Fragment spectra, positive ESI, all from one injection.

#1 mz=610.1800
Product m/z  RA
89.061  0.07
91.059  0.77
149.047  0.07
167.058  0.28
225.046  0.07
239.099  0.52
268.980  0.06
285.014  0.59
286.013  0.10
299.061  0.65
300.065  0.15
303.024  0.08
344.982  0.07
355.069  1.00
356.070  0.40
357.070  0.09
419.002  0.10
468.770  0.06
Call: Likely siloxane background ion. (p = 0.95). Observed at 2.5 min.

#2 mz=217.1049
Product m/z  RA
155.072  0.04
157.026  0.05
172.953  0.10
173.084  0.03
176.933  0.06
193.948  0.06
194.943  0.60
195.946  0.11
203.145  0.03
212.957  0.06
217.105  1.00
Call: Likely inorganic or metal-containing ion. (p = 0.80). Observed at 2.5 min.

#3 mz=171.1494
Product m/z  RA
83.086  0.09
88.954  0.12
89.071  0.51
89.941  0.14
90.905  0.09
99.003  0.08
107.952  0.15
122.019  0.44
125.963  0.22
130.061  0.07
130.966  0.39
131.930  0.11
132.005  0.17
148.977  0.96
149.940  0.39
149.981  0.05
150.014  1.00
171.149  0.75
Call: Ion formula probably C9H19N2O+. The call may need more than this one scan. Some main peaks are unassigned, so the spectrum may be mixed. Observed at 2.5 min.

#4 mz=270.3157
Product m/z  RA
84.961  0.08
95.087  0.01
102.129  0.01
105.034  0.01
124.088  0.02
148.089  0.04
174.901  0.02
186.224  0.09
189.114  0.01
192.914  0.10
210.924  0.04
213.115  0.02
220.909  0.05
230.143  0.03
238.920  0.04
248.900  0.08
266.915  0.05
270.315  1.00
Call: Ion formula probably C18H40N+. A better scan would help confirm this. Observed at 2.5 min.

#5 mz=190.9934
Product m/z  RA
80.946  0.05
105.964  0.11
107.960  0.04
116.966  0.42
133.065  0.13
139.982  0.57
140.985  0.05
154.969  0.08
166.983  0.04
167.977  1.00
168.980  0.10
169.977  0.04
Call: Likely inorganic or metal-containing ion. (p = 0.80). Observed at 2.5 min.

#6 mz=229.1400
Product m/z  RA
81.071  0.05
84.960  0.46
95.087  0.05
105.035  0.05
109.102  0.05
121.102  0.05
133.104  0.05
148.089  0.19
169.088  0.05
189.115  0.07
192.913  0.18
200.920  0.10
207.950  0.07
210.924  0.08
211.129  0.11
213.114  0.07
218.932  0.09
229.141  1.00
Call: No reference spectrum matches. No confident formula. Mass differences fit H2O to 211.129. Fragments with one fitting formula: 95.087 C7H11+. Observed at 2.5 min.

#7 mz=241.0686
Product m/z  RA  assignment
105.034  1.00  C7H5O+
181.047  0.14  C7H10NaO4+ loss of C2H4O2
194.943  0.40
217.959  0.23
218.963  0.08
241.068  0.20  C9H14NaO6+ precursor
Call: [M+Na]+ of C9H14O6; best candidate, uncertain: triacetin, CC(=O)OCC(COC(C)=O)OC(C)=O. Another ion of the same compound would help confirm this. (p = 0.52). Observed at 2.5 min.

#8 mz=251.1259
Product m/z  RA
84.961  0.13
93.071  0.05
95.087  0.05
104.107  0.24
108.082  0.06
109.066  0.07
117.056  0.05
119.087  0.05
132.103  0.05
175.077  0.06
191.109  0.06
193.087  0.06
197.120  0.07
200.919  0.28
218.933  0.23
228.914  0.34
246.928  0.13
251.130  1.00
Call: Ion formula probably C14H19O4+. The call may need more than this one scan. Some main peaks are unassigned, so the spectrum may be mixed. Observed at 2.5 min.

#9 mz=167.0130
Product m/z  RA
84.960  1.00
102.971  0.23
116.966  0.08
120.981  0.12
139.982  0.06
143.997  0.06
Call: Likely inorganic or metal-containing ion. (p = 0.80). Observed at 2.5 min.

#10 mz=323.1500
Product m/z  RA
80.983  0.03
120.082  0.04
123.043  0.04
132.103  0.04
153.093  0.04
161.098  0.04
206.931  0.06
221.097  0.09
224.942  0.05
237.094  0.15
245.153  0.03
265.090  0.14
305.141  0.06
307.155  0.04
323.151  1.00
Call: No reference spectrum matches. No confident formula. Mass differences fit H2O to 305.141, C6H10O5 to 161.098. Fragments with one fitting formula: 132.103 C6H14NO2+, 120.082 C8H10N+. Often a marker: 120.082 (phenylalanine immonium); isomers are possible. Observed at 2.5 min.

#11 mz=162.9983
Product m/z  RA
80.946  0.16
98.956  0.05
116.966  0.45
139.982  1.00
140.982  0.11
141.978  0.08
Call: Likely inorganic or metal-containing ion. (p = 0.80). Observed at 2.5 min.

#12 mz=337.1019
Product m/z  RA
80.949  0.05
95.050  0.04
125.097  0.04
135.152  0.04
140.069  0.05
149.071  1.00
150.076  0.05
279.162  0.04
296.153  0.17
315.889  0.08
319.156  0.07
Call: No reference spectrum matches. Ranked ion formulas (unconfirmed): C15H17N2O7+ 0.11. Observed at 2.5 min.

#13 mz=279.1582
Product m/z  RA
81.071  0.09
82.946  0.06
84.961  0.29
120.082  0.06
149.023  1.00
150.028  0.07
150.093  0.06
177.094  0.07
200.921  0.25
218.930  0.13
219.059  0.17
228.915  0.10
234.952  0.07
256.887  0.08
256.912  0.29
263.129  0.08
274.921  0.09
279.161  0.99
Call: Ion C16H23O4+, likely [M+H]+ of C16H22O4; structure open. Observed at 2.5 min.

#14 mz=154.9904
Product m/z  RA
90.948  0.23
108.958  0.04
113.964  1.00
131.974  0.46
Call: Likely iron adduct ion: FeC4H7N2O+. (p = 0.92). Observed at 2.5 min.

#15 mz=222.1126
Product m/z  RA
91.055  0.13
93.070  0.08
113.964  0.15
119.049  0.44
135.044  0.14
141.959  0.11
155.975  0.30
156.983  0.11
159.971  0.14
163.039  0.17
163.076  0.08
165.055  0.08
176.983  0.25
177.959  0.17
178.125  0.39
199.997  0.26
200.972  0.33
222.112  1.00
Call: Composition C12H16NO3+; not identified further. Observed at 2.6 min.

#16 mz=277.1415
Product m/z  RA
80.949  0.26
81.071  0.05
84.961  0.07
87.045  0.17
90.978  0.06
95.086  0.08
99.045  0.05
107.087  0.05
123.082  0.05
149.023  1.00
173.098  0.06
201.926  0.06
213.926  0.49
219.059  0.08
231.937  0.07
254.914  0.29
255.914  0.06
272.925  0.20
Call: Ion formula probably C16H21O4+. The call may need more than this one scan. Observed at 2.6 min.

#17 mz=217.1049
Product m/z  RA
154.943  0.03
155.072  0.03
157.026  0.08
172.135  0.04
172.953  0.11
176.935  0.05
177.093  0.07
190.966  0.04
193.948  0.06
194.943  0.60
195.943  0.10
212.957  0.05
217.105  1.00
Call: Likely inorganic or metal-containing ion. (p = 0.80). Observed at 2.6 min.

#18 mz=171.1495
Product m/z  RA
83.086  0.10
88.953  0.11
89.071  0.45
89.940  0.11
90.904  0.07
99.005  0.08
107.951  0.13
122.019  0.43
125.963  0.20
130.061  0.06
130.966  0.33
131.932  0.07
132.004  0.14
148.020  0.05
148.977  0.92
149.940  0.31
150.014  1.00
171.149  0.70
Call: Ion formula probably C9H19N2O+. The call may need more than this one scan. Some main peaks are unassigned, so the spectrum may be mixed. Observed at 2.6 min.

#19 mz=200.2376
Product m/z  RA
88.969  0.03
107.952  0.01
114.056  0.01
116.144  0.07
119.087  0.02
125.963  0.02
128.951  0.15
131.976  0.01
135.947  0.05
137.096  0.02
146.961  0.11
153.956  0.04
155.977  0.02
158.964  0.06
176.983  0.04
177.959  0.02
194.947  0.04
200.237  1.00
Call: Likely inorganic or metal-containing ion. (p = 0.80). Observed at 2.6 min.

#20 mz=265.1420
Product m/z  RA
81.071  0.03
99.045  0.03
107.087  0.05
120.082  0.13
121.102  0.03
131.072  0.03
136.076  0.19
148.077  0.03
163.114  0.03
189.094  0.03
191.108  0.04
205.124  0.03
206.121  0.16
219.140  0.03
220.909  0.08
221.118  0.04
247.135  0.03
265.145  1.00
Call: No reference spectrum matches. No confident formula. Fragments with one fitting formula: 121.102 C9H13+, 107.087 C8H11+, 99.045 C5H7O2+. Observed at 2.6 min.

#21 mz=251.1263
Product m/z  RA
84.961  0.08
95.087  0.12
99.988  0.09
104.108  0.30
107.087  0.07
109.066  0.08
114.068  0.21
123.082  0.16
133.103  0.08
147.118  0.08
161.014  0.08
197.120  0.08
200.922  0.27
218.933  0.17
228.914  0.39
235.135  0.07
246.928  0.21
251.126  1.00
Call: Ion formula probably C12H20NaO4+. Another ion of the same compound would help confirm this. Observed at 2.6 min.

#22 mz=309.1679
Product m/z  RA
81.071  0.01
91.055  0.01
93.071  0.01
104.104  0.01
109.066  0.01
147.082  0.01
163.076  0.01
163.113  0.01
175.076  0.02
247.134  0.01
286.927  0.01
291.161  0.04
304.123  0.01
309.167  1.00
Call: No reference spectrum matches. Ranked ion formulas (unconfirmed): C17H25O5+ 0.34. Fragments with one fitting formula: 109.066 C7H9O+, 93.071 C7H9+, 91.055 C7H7+, 81.071 C6H9+. Often a marker: 91.055 (benzyl or tropylium); isomers are possible. Observed at 2.6 min.

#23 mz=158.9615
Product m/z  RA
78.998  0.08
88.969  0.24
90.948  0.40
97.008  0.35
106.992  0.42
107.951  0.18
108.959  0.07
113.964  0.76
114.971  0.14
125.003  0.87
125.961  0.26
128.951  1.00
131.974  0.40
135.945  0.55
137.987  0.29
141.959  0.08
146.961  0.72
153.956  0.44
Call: Likely inorganic or metal-containing ion. (p = 0.80). Observed at 2.6 min.

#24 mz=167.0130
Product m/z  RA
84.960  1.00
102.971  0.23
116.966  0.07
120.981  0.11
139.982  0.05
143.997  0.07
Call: Likely inorganic or metal-containing ion. (p = 0.80). Observed at 2.6 min.

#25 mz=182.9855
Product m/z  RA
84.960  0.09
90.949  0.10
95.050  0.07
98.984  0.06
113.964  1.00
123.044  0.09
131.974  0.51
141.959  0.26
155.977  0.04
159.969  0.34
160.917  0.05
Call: Likely inorganic or metal-containing ion. (p = 0.80). Observed at 2.6 min.

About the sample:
Study organism: Homo sapiens
MS platform: Q Exactive
Preparation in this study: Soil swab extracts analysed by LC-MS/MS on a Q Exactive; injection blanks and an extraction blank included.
Health: post rupture
Material: soil beneath corpse left hip
Time: 6 days since placement
Setting: pine forest
Treatment: corpse decomposition
Title: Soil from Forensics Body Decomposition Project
